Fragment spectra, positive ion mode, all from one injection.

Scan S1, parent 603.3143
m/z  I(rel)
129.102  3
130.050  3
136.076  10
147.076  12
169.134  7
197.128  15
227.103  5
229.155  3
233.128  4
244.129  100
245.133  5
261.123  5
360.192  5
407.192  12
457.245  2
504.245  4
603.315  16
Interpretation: [M+H]+ of C29H42N6O8; probably CC(C)C(N)C(=O)N1CCCC1C(=O)NC(Cc1ccc(O)cc1)C(=O)N1CCCC1C(=O)NC(CCC(N)=O)C(=O)O or a near isomer. Class: Polypeptides. RT 1.9 min.
Fragment ions: m/z 136.076 C8H10NO+; m/z 147.076 C5H11N2O3+; m/z 169.134 C9H17N2O+; m/z 197.128 C10H17N2O2+; m/z 227.103 C10H15N2O4+; m/z 233.128 C13H17N2O2+; m/z 244.129 C10H18N3O4+; m/z 261.123 C14H17N2O3+; m/z 360.192 C19H26N3O4+; m/z 407.192 C19H27N4O6+; m/z 504.245 C24H34N5O7+ (C5H9NO lost); m/z 603.315 C29H43N6O8+ precursor
Possible structures for C29H42N6O8 [M+H]+ (probability): 0.77 CC(C)C(N)C(=O)N1CCCC1C(=O)NC(Cc1ccc(O)cc1)C(=O)N1CCCC1C(=O)NC(CCC(N)=O)C(=O)O; 0.23 something else

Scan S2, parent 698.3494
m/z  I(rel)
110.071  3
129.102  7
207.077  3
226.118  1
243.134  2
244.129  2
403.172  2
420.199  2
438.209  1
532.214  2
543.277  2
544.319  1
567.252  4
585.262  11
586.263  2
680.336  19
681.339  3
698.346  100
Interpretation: Small ions: 110.071 C5H8N3+. Formula candidates: C33H52N3O13+ (score 0.30, explains 95%). RT 2.1 min.

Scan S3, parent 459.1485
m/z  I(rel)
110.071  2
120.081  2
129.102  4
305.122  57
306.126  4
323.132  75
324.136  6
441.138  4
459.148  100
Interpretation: Formula candidates: C25H23N4O3S+ (score 0.38, explains 97%). RT 2.1 min.

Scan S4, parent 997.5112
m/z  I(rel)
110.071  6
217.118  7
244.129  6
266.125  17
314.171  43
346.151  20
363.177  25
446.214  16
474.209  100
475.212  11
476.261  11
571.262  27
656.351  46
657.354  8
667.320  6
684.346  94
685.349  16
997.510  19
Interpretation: C46H69N12O13+; most likely C46H68N12O13 as [M+H]+. No structure assigned. RT 2.4 min.
Fragment ions: m/z 110.071 C5H8N3+; m/z 217.118 C9H17N2O4+; m/z 244.129 C10H18N3O4+; m/z 997.510 C46H69N12O13+ precursor
Possible structures for C46H68N12O13 [M+H]+ (probability): 0.08 CC(C)CC(NC(=O)C1CCCN1C(=O)C(CCC(N)=O)NC(=O)C(Cc1cnc[nH]1)NC(=O)C1CCCN1C(=O)C1CCC(=O)N1)C(=O)N1CCCC1C(=O)N1CCCC1C(=O)NC(C(=O)O)C(C)O (in silico); 0.03 CCC(C)C(NC(=O)C1CCCN1C(=O)C(CCC(N)=O)NC(=O)C(Cc1cnc[nH]1)NC(=O)C1CCCN1C(=O)C1CCC(=O)N1)C(=O)N1CCCC1C(=O)N1CCCC1C(=O)NC(C(=O)O)C(C)O (in silico); 0.89 something else

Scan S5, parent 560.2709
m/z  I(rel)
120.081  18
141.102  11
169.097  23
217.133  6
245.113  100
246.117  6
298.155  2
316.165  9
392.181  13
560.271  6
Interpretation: [M+H]+ of C27H37N5O8; probably CC(N)C(=O)N1CCCC1C(=O)NC(Cc1ccccc1)C(=O)N1CCCC1C(=O)NC(CCC(=O)O)C(=O)O or a near isomer. RT 2.4 min.
Fragment ions: m/z 120.081 C8H10N+; m/z 141.102 C7H13N2O+; m/z 169.097 C8H13N2O2+; m/z 217.133 C13H17N2O+; m/z 245.113 C10H17N2O5+; m/z 316.165 C17H22N3O3+; m/z 392.181 C19H26N3O6+; m/z 560.271 C27H38N5O8+ precursor
Possible structures for C27H37N5O8 [M+H]+ (probability): 0.78 CC(N)C(=O)N1CCCC1C(=O)NC(Cc1ccccc1)C(=O)N1CCCC1C(=O)NC(CCC(=O)O)C(=O)O; 0.22 something else

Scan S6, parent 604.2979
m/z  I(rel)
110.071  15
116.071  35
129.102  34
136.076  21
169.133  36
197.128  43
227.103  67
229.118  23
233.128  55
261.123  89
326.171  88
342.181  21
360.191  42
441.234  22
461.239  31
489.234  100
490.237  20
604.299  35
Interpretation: [M+H]+ of C29H41N5O9; a weak lead is beta-casochemotide-1, CC(C)C(NC(=O)C1CCCN1C(=O)C(N)Cc1ccc(O)cc1)C(=O)NC(CCC(=O)O)C(=O)N1CCCC1C(=O)O or something close to it. RT 2.4 min.
Fragment ions: m/z 110.071 C5H8N3+; m/z 116.071 C5H10NO2+; m/z 129.102 C6H13N2O+; m/z 136.076 C8H10NO+; m/z 169.133 C9H17N2O+; m/z 197.128 C10H17N2O2+; m/z 227.103 C10H15N2O4+; m/z 229.118 C10H17N2O4+; m/z 233.128 C13H17N2O2+; m/z 261.123 C14H17N2O3+; m/z 326.171 C15H24N3O5+; m/z 342.181 C19H24N3O3+; m/z 360.191 C19H26N3O4+; m/z 441.234 C20H33N4O7+; m/z 461.239 C23H33N4O6+; m/z 489.234 C24H33N4O7+; m/z 604.299 C29H42N5O9+ precursor
Possible structures for C29H41N5O9 [M+H]+ (probability): 0.34 beta-casochemotide-1, CC(C)C(NC(=O)C1CCCN1C(=O)C(N)Cc1ccc(O)cc1)C(=O)NC(CCC(=O)O)C(=O)N1CCCC1C(=O)O; 0.66 something else

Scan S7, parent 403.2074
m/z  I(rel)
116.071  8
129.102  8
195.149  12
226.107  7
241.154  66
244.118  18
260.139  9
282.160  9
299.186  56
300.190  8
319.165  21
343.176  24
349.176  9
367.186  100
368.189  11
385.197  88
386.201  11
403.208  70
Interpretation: C18H31N2O8+; most likely C18H30N2O8 as [M+H]+. No structure assigned. RT 2.4 min.
Fragment ions: m/z 116.071 C5H10NO2+; m/z 129.102 C6H13N2O+; m/z 195.149 C11H19N2O+; m/z 226.107 C11H16NO4+; m/z 241.154 C12H21N2O3+; m/z 244.118 C11H18NO5+; m/z 299.186 C16H27O5+; m/z 319.165 C17H23N2O4+ (CH8O4 lost); m/z 343.176 C17H27O7+ (CH4N2O lost); m/z 349.176 C18H25N2O5+ (3 H2O lost); m/z 367.186 C18H27N2O6+ (2 H2O lost); m/z 385.197 C18H29N2O7+ (H2O lost); m/z 403.208 C18H31N2O8+ precursor

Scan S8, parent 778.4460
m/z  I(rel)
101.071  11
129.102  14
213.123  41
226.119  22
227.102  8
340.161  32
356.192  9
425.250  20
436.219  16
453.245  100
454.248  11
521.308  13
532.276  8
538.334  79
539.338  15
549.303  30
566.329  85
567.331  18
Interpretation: [M+H]+ of C36H59N9O10; a weak lead is CCC(C)C(NC(=O)C(CC(N)=O)NC(=O)C(CCC(N)=O)NC(=O)C1CCCN1C(=O)C(N)CC(C)C)C(=O)N1CCCC1C(=O)N1CCCC1C(=O)O or something close to it. Class: Polypeptides. RT 2.4 min.
Fragment ions: m/z 101.071 C4H9N2O+; m/z 129.102 C6H13N2O+; m/z 213.123 C10H17N2O3+; m/z 226.119 C10H16N3O3+; m/z 227.102 C10H15N2O4+; m/z 532.276 C26H38N5O7+
Possible structures for C36H59N9O10 [M+H]+ (probability): 0.26 CCC(C)C(NC(=O)C(CC(N)=O)NC(=O)C(CCC(N)=O)NC(=O)C1CCCN1C(=O)C(N)CC(C)C)C(=O)N1CCCC1C(=O)N1CCCC1C(=O)O; 0.74 something else

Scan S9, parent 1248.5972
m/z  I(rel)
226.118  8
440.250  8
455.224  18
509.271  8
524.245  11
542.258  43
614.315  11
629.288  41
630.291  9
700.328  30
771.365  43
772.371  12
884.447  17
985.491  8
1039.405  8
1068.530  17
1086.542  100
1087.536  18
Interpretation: Losses from the precursor: C6H10O5 to 1086.542, C6H12O6 to 1068.530. RT 2.6 min.

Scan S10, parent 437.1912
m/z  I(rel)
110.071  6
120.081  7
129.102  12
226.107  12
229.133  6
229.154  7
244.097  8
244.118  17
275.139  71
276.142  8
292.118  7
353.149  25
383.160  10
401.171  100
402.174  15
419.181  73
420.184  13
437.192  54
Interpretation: C21H29N2O8+; most likely C21H28N2O8 as [M+H]+. No structure assigned. RT 2.6 min.
Fragment ions: m/z 120.081 C8H10N+; m/z 129.102 C6H13N2O+; m/z 226.107 C11H16NO4+; m/z 229.133 C14H17N2O+; m/z 229.154 C11H21N2O3+; m/z 244.097 C14H14NO3+; m/z 244.118 C11H18NO5+; m/z 275.139 C15H19N2O3+; m/z 292.118 C15H18NO5+; m/z 353.149 C20H21N2O4+ (CH8O4 lost); m/z 383.160 C21H23N2O5+ (3 H2O lost); m/z 401.171 C21H25N2O6+ (2 H2O lost); m/z 419.181 C21H27N2O7+ (H2O lost); m/z 437.192 C21H29N2O8+ precursor

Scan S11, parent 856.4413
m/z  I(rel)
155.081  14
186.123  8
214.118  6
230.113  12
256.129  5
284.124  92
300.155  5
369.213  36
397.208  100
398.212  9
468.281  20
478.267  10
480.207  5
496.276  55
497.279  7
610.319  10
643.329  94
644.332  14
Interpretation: C37H62N9O14+; most likely C37H61N9O14 as [M+H]+. No structure assigned. Class: Carboxylic acids and derivatives. RT 2.6 min.
Fragment ions: m/z 155.081 C7H11N2O2+; m/z 186.123 C8H16N3O2+; m/z 214.118 C9H16N3O3+; m/z 230.113 C9H16N3O4+; m/z 256.129 C11H18N3O4+; m/z 284.124 C12H18N3O5+
Possible structures for C37H61N9O14 [M+H]+ (probability): 0.07 CCC(C)C(NC(=O)C(CCC(=O)O)NC(=O)CNC(=O)C1CCCN1C(=O)C(NC(=O)C(N)CC(N)=O)C(C)C)C(=O)NC(C(=O)NC(CCC(=O)O)C(=O)O)C(C)C (in silico); 0.04 CC(C)CC(NC(=O)C(CCC(=O)O)NC(=O)CNC(=O)C1CCCN1C(=O)C(NC(=O)C(N)CC(N)=O)C(C)C)C(=O)NC(C(=O)NC(CCC(=O)O)C(=O)O)C(C)C (in silico); 0.89 something else

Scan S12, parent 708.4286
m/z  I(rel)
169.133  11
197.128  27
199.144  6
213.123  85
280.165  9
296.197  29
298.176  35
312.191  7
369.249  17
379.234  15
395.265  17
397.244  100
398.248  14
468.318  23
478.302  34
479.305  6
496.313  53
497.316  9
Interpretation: [M+H]+ of C34H57N7O9; probably CC(C)C(NC(=O)C(NC(=O)C1CCCN1C(=O)C(N)C(C)O)C(C)C)C(=O)NC(C(=O)N1CCCC1C(=O)N1CCCC1C(=O)O)C(C)C or a near isomer. Class: Polypeptides. RT 2.6 min.
Fragment ions: m/z 169.133 C9H17N2O+; m/z 197.128 C10H17N2O2+; m/z 199.144 C10H19N2O2+; m/z 213.123 C10H17N2O3+; m/z 280.165 C14H22N3O3+; m/z 296.197 C15H26N3O3+; m/z 312.191 C15H26N3O4+; m/z 496.313 C24H42N5O6+
Possible structures for C34H57N7O9 [M+H]+ (probability): 0.80 CC(C)C(NC(=O)C(NC(=O)C1CCCN1C(=O)C(N)C(C)O)C(C)C)C(=O)NC(C(=O)N1CCCC1C(=O)N1CCCC1C(=O)O)C(C)C; 0.20 something else

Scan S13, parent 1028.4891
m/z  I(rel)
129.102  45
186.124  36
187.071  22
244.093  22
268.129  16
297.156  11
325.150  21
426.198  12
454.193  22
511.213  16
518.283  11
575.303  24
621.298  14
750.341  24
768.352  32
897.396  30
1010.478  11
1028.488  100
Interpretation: Losses from the precursor: H2O to 1010.478. RT 2.7 min.

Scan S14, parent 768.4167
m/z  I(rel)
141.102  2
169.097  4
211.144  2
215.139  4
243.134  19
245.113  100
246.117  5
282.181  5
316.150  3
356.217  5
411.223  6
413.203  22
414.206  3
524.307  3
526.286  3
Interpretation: Best ion formula, uncertain: C35H58N7O12+. RT 2.8 min.
Fragment ions: m/z 169.097 C8H13N2O2+; m/z 243.134 C11H19N2O4+; m/z 245.113 C10H17N2O5+; m/z 282.181 C14H24N3O3+

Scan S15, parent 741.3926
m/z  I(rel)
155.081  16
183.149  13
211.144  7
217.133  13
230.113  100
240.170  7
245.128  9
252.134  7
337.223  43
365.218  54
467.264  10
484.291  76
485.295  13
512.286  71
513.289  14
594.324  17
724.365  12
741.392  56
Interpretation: [M+H]+ of C36H52N8O9; a weak lead is CCC(C)C(NC(=O)C1CCCN1C(=O)CNC(=O)C1CCCN1C(=O)C(N)Cc1ccccc1)C(=O)N1CCCC1C(=O)NC(CC(N)=O)C(=O)O or something close to it. RT 2.9 min.
Fragment ions: m/z 155.081 C7H11N2O2+; m/z 183.149 C10H19N2O+; m/z 211.144 C11H19N2O2+; m/z 217.133 C13H17N2O+; m/z 230.113 C9H16N3O4+; m/z 240.170 C12H22N3O2+; m/z 245.128 C14H17N2O2+; m/z 252.134 C12H18N3O3+; m/z 594.324 C27H44N7O8+; m/z 724.365 C36H50N7O9+ (NH3 lost); m/z 741.392 C36H53N8O9+ precursor
Possible structures for C36H52N8O9 [M+H]+ (probability): 0.55 CCC(C)C(NC(=O)C1CCCN1C(=O)CNC(=O)C1CCCN1C(=O)C(N)Cc1ccccc1)C(=O)N1CCCC1C(=O)NC(CC(N)=O)C(=O)O; 0.03 CC(C)CC(NC(=O)C1CCCN1C(=O)CNC(=O)C1CCCN1C(=O)C(N)Cc1ccccc1)C(=O)N1CCCC1C(=O)NC(CC(N)=O)C(=O)O (in silico); 0.42 something else

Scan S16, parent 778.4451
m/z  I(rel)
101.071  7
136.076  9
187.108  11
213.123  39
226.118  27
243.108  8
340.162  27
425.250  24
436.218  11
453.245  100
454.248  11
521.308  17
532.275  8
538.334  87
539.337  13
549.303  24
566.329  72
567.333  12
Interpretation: [M+H]+ of C36H59N9O10; a weak lead is CCC(C)C(NC(=O)C(CC(N)=O)NC(=O)C(CCC(N)=O)NC(=O)C1CCCN1C(=O)C(N)CC(C)C)C(=O)N1CCCC1C(=O)N1CCCC1C(=O)O or something close to it. Class: Polypeptides. RT 3.0 min.
Fragment ions: m/z 101.071 C4H9N2O+; m/z 136.076 C8H10NO+; m/z 187.108 C8H15N2O3+; m/z 213.123 C10H17N2O3+; m/z 226.118 C10H16N3O3+; m/z 549.303 C26H41N6O7+; m/z 566.329 C26H44N7O7+
Possible structures for C36H59N9O10 [M+H]+ (probability): 0.24 CCC(C)C(NC(=O)C(CC(N)=O)NC(=O)C(CCC(N)=O)NC(=O)C1CCCN1C(=O)C(N)CC(C)C)C(=O)N1CCCC1C(=O)N1CCCC1C(=O)O; 0.76 something else

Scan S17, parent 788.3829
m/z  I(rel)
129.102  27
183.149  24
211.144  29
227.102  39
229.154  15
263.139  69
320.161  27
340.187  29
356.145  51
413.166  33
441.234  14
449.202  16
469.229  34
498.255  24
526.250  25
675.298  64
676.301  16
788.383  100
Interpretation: C37H54N7O12+; most likely C37H53N7O12 as [M+H]+. No structure assigned. RT 3.0 min.
Fragment ions: m/z 129.102 C6H13N2O+; m/z 183.149 C10H19N2O+; m/z 211.144 C11H19N2O2+; m/z 227.102 C10H15N2O4+; m/z 229.154 C11H21N2O3+; m/z 263.139 C14H19N2O3+; m/z 526.250 C23H36N5O9+; m/z 675.298 C31H43N6O11+; m/z 788.383 C37H54N7O12+ precursor
Possible structures for C37H53N7O12 [M+H]+ (probability): 0.13 CCC(C)C(N)C(=O)N1CCCC1C(=O)NC(CCC(=O)O)C(=O)NC(CCC(=O)O)C(=O)NCC(=O)N1CCCC1C(=O)NC(Cc1ccccc1)C(=O)O (in silico); 0.87 something else

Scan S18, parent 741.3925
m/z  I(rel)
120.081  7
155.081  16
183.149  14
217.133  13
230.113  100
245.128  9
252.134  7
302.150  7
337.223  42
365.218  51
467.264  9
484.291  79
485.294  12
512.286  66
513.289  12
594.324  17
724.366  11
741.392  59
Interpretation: [M+H]+ of C36H52N8O9; a weak lead is CCC(C)C(NC(=O)C1CCCN1C(=O)CNC(=O)C1CCCN1C(=O)C(N)Cc1ccccc1)C(=O)N1CCCC1C(=O)NC(CC(N)=O)C(=O)O or something close to it. RT 3.0 min.
Fragment ions: m/z 120.081 C8H10N+; m/z 155.081 C7H11N2O2+; m/z 183.149 C10H19N2O+; m/z 217.133 C13H17N2O+; m/z 230.113 C9H16N3O4+; m/z 245.128 C14H17N2O2+; m/z 252.134 C12H18N3O3+; m/z 302.150 C16H20N3O3+; m/z 594.324 C27H44N7O8+; m/z 724.366 C36H50N7O9+ (NH3 lost); m/z 741.392 C36H53N8O9+ precursor
Possible structures for C36H52N8O9 [M+H]+ (probability): 0.55 CCC(C)C(NC(=O)C1CCCN1C(=O)CNC(=O)C1CCCN1C(=O)C(N)Cc1ccccc1)C(=O)N1CCCC1C(=O)NC(CC(N)=O)C(=O)O; 0.03 CC(C)CC(NC(=O)C1CCCN1C(=O)CNC(=O)C1CCCN1C(=O)C(N)Cc1ccccc1)C(=O)N1CCCC1C(=O)NC(CC(N)=O)C(=O)O (in silico); 0.42 something else

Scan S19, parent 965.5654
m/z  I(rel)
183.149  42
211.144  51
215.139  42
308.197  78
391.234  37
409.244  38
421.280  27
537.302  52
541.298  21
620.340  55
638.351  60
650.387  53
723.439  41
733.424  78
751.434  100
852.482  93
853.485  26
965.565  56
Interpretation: [M+H]+ of C45H76N10O13; a weak lead is CCC(C)C(N)C(=O)N1CCCC1C(=O)N1CCCC1C(=O)NC(CC(C)C)C(=O)NC(C(=O)NC(CCC(N)=O)C(=O)NC(C(=O)N1CCCC1C(=O)NC(C(=O)O)C(C)C)C(C)O)C(C)O or something close to it. RT 3.1 min.
Fragment ions: m/z 183.149 C10H19N2O+; m/z 211.144 C11H19N2O2+; m/z 215.139 C10H19N2O3+; m/z 308.197 C16H26N3O3+; m/z 965.565 C45H77N10O13+ precursor
Possible structures for C45H76N10O13 [M+H]+ (probability): 0.50 CCC(C)C(N)C(=O)N1CCCC1C(=O)N1CCCC1C(=O)NC(CC(C)C)C(=O)NC(C(=O)NC(CCC(N)=O)C(=O)NC(C(=O)N1CCCC1C(=O)NC(C(=O)O)C(C)C)C(C)O)C(C)O; 0.50 something else

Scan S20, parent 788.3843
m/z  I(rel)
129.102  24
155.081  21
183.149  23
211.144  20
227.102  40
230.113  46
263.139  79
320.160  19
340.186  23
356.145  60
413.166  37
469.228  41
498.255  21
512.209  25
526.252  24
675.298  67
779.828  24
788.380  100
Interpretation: C37H54N7O12+; most likely C37H53N7O12 as [M+H]+. No structure assigned. RT 3.1 min.
Fragment ions: m/z 129.102 C6H13N2O+; m/z 155.081 C7H11N2O2+; m/z 183.149 C10H19N2O+; m/z 211.144 C11H19N2O2+; m/z 227.102 C10H15N2O4+; m/z 230.113 C9H16N3O4+; m/z 263.139 C14H19N2O3+; m/z 320.160 C16H22N3O4+; m/z 512.209 C20H30N7O9+; m/z 675.298 C31H43N6O11+; m/z 788.380 C37H54N7O12+ precursor
Possible structures for C37H53N7O12 [M+H]+ (probability): 0.13 CCC(C)C(N)C(=O)N1CCCC1C(=O)NC(CCC(=O)O)C(=O)NC(CCC(=O)O)C(=O)NCC(=O)N1CCCC1C(=O)NC(Cc1ccccc1)C(=O)O (in silico); 0.87 something else

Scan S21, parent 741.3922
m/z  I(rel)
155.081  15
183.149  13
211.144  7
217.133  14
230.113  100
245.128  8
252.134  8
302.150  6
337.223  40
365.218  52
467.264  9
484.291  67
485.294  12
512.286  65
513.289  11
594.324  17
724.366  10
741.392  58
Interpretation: [M+H]+ of C36H52N8O9; a weak lead is CCC(C)C(NC(=O)C1CCCN1C(=O)CNC(=O)C1CCCN1C(=O)C(N)Cc1ccccc1)C(=O)N1CCCC1C(=O)NC(CC(N)=O)C(=O)O or something close to it. RT 3.1 min.
Fragment ions: m/z 155.081 C7H11N2O2+; m/z 183.149 C10H19N2O+; m/z 211.144 C11H19N2O2+; m/z 217.133 C13H17N2O+; m/z 230.113 C9H16N3O4+; m/z 245.128 C14H17N2O2+; m/z 252.134 C12H18N3O3+; m/z 302.150 C16H20N3O3+; m/z 594.324 C27H44N7O8+; m/z 724.366 C36H50N7O9+ (NH3 lost); m/z 741.392 C36H53N8O9+ precursor
Possible structures for C36H52N8O9 [M+H]+ (probability): 0.55 CCC(C)C(NC(=O)C1CCCN1C(=O)CNC(=O)C1CCCN1C(=O)C(N)Cc1ccccc1)C(=O)N1CCCC1C(=O)NC(CC(N)=O)C(=O)O; 0.03 CC(C)CC(NC(=O)C1CCCN1C(=O)CNC(=O)C1CCCN1C(=O)C(N)Cc1ccccc1)C(=O)N1CCCC1C(=O)NC(CC(N)=O)C(=O)O (in silico); 0.42 something else

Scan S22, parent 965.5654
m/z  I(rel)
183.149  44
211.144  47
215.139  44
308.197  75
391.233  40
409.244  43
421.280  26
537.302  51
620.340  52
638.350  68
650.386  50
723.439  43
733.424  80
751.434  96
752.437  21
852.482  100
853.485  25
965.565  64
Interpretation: [M+H]+ of C45H76N10O13; a weak lead is CCC(C)C(N)C(=O)N1CCCC1C(=O)N1CCCC1C(=O)NC(CC(C)C)C(=O)NC(C(=O)NC(CCC(N)=O)C(=O)NC(C(=O)N1CCCC1C(=O)NC(C(=O)O)C(C)C)C(C)O)C(C)O or something close to it. Class: Polypeptides. RT 3.2 min.
Fragment ions: m/z 183.149 C10H19N2O+; m/z 211.144 C11H19N2O2+; m/z 215.139 C10H19N2O3+; m/z 308.197 C16H26N3O3+; m/z 965.565 C45H77N10O13+ precursor
Possible structures for C45H76N10O13 [M+H]+ (probability): 0.50 CCC(C)C(N)C(=O)N1CCCC1C(=O)N1CCCC1C(=O)NC(CC(C)C)C(=O)NC(C(=O)NC(CCC(N)=O)C(=O)NC(C(=O)N1CCCC1C(=O)NC(C(=O)O)C(C)C)C(C)O)C(C)O; 0.50 something else

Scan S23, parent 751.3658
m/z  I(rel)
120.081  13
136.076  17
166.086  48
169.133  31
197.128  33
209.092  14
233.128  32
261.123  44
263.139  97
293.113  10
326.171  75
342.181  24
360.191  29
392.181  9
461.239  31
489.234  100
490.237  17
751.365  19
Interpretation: [M+H]+ of C38H50N6O10; probably CC(C)C(NC(=O)C1CCCN1C(=O)C(N)Cc1ccc(O)cc1)C(=O)NC(CCC(=O)O)C(=O)N1CCCC1C(=O)NC(Cc1ccccc1)C(=O)O or a near isomer. Class: Carboxylic acids and derivatives. RT 3.2 min.
Fragment ions: m/z 120.081 C8H10N+; m/z 136.076 C8H10NO+; m/z 166.086 C9H12NO2+; m/z 169.133 C9H17N2O+; m/z 197.128 C10H17N2O2+; m/z 209.092 C10H13N2O3+; m/z 233.128 C13H17N2O2+; m/z 261.123 C14H17N2O3+; m/z 263.139 C14H19N2O3+; m/z 293.113 C14H17N2O5+; m/z 326.171 C15H24N3O5+; m/z 342.181 C19H24N3O3+; m/z 360.191 C19H26N3O4+; m/z 392.181 C19H26N3O6+; m/z 489.234 C24H33N4O7+; m/z 751.365 C38H51N6O10+ precursor
Possible structures for C38H50N6O10 [M+H]+ (probability): 0.79 CC(C)C(NC(=O)C1CCCN1C(=O)C(N)Cc1ccc(O)cc1)C(=O)NC(CCC(=O)O)C(=O)N1CCCC1C(=O)NC(Cc1ccccc1)C(=O)O; 0.21 something else

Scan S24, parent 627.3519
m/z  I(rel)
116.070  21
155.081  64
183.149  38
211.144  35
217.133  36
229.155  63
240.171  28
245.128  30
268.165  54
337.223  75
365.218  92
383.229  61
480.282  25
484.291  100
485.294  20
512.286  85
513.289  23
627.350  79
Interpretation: C32H47N6O7+; most likely C32H46N6O7 as [M+H]+. No structure assigned. Class: Polypeptides. RT 3.3 min.
Fragment ions: m/z 116.070 C5H10NO2+; m/z 155.081 C7H11N2O2+; m/z 183.149 C10H19N2O+; m/z 211.144 C11H19N2O2+; m/z 217.133 C13H17N2O+; m/z 229.155 C11H21N2O3+; m/z 240.171 C12H22N3O2+; m/z 245.128 C14H17N2O2+; m/z 268.165 C13H22N3O3+; m/z 365.218 C18H29N4O4+; m/z 383.229 C18H31N4O5+; m/z 480.282 C23H38N5O6+; m/z 484.291 C26H38N5O4+; m/z 512.286 C27H38N5O5+; m/z 627.350 C32H47N6O7+ precursor
Possible structures for C32H46N6O7 [M+H]+ (probability): 0.07 CCC(C)C(NC(=O)C1CCCN1C(=O)CNC(=O)C1CCCN1C(=O)C(N)Cc1ccccc1)C(=O)N1CCCC1C(=O)O (in silico); 0.05 CC(C)CC(NC(=O)C1CCCN1C(=O)CNC(=O)C1CCCN1C(=O)C(N)Cc1ccccc1)C(=O)N1CCCC1C(=O)O (in silico); 0.88 something else

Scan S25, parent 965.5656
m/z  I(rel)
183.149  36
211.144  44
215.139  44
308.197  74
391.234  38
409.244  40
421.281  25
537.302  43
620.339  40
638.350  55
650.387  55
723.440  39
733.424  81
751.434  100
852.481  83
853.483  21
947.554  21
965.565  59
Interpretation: [M+H]+ of C45H76N10O13; a weak lead is CCC(C)C(N)C(=O)N1CCCC1C(=O)N1CCCC1C(=O)NC(CC(C)C)C(=O)NC(C(=O)NC(CCC(N)=O)C(=O)NC(C(=O)N1CCCC1C(=O)NC(C(=O)O)C(C)C)C(C)O)C(C)O or something close to it. Class: Polypeptides. RT 3.3 min.
Fragment ions: m/z 183.149 C10H19N2O+; m/z 211.144 C11H19N2O2+; m/z 215.139 C10H19N2O3+; m/z 308.197 C16H26N3O3+; m/z 852.481 C39H66N9O12+; m/z 947.554 C45H75N10O12+ (H2O lost); m/z 965.565 C45H77N10O13+ precursor
Possible structures for C45H76N10O13 [M+H]+ (probability): 0.50 CCC(C)C(N)C(=O)N1CCCC1C(=O)N1CCCC1C(=O)NC(CC(C)C)C(=O)NC(C(=O)NC(CCC(N)=O)C(=O)NC(C(=O)N1CCCC1C(=O)NC(C(=O)O)C(C)C)C(C)O)C(C)O; 0.50 something else

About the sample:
Sample origin: Streptomyces sp.
Acquired on: Q Exactive
Study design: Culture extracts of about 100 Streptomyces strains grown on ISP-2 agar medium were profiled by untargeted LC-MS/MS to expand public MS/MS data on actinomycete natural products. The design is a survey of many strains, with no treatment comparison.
Medium: ISP-2 agar
Material: culture extract
Method: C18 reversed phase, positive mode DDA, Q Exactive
Time: 14 days
Extract: methanol
Dataset: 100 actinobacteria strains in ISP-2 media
